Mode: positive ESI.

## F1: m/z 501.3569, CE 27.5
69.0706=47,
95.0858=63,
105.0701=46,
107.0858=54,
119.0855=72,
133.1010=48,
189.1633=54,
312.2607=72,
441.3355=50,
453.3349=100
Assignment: The ion is C31H49O5+. (p = 0.97).
Peak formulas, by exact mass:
  441.3355 C29H45O3+ loss of C2H4O2
  189.1633 C14H21+
  133.1010 C10H13+
  119.0855 C9H11+
  107.0858 C8H11+
  105.0701 C8H9+
  95.0858 C7H11+
  69.0706 C5H9+

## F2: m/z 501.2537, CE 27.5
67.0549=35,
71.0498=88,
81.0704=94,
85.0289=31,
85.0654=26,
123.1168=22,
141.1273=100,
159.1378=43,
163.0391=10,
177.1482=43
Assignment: Ion formula probably C21H41O13+. (p = 0.88).
Peak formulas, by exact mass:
  177.1482 C9H21O3+
  163.0391 C9H7O3+
  159.1378 C9H19O2+
  141.1273 C9H17O+
  123.1168 C9H15+
  85.0654 C5H9O+
  85.0289 C4H5O2+
  81.0704 C6H9+
  71.0498 C4H7O+
  67.0549 C5H7+

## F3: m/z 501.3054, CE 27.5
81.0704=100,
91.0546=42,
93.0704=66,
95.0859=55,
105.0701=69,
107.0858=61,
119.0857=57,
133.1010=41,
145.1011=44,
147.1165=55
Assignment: C26H45O9+; most likely C26H44O9 as [M+H]+. No structure assigned. (p = 0.80).
Peak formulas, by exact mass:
  147.1165 C11H15+
  145.1011 C11H13+
  133.1010 C10H13+
  119.0857 C9H11+
  107.0858 C8H11+
  105.0701 C8H9+
  95.0859 C7H11+
  93.0704 C7H9+
  91.0546 C7H7+
  81.0704 C6H9+

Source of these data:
Organism listed for the study: Prunus persica
Mass spectrometer: Q Exactive
Project: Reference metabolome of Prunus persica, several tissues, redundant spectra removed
